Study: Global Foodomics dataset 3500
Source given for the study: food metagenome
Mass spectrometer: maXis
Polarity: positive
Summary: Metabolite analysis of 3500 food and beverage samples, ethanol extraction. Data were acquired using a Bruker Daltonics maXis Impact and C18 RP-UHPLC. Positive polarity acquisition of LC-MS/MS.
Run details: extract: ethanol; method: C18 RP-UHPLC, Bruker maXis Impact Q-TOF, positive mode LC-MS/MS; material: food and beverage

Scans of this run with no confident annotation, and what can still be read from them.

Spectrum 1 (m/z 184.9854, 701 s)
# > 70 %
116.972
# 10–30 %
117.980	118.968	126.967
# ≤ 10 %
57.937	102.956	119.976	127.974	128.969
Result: Likely inorganic or metal-containing ion.

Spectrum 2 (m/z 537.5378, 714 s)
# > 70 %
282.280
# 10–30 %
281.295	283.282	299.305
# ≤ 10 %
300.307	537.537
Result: [M+H]+ of C34H68N2O2; a weak lead is N-[2-(hexadecanoylamino)ethyl]hexadecanamide, CCCCCCCCCCCCCCCC(=O)NCCNC(=O)CCCCCCCCCCCCCCC or something close to it.
Assigned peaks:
281.295 C18H37N2+
282.280 C18H36NO+
299.305 C18H39N2O+
537.537 precursor
Chance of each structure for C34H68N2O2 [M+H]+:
N-[2-(hexadecanoylamino)ethyl]hexadecanamide, CCCCCCCCCCCCCCCC(=O)NCCNC(=O)CCCCCCCCCCCCCCC: 68%
other: 32%

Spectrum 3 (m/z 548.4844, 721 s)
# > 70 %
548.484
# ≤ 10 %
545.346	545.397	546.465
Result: Ion formula probably C36H63NNaO+. Another ion of the same compound would help confirm this.

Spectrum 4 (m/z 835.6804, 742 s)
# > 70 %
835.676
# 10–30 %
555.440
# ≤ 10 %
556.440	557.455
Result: C54H91O6+; most likely C54H90O6 as [M+H]+. No structure assigned.
Assigned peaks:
555.440 C36H59O4+
557.455 C36H61O4+
835.676 precursor

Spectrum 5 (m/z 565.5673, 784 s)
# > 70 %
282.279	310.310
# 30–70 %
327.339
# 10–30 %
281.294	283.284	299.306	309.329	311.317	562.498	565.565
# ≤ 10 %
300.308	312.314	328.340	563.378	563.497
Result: [M+H]+ of C36H72N2O2; a weak lead is N-[2-(hexadecanoylamino)ethyl]octadecanamide, CCCCCCCCCCCCCCCCCC(=O)NCCNC(=O)CCCCCCCCCCCCCCC or something close to it.
Assigned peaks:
281.294 C18H37N2+
282.279 C18H36NO+
299.306 C18H39N2O+
310.310 C20H40NO+
565.565 precursor
Chance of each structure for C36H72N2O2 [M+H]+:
N-[2-(hexadecanoylamino)ethyl]octadecanamide, CCCCCCCCCCCCCCCCCC(=O)NCCNC(=O)CCCCCCCCCCCCCCC: 55%
other: 45%

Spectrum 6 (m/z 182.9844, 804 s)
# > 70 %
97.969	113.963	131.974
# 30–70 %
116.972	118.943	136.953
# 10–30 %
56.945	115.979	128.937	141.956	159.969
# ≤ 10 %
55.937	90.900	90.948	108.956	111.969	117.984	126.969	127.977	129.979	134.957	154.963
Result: Likely inorganic or metal-containing ion.
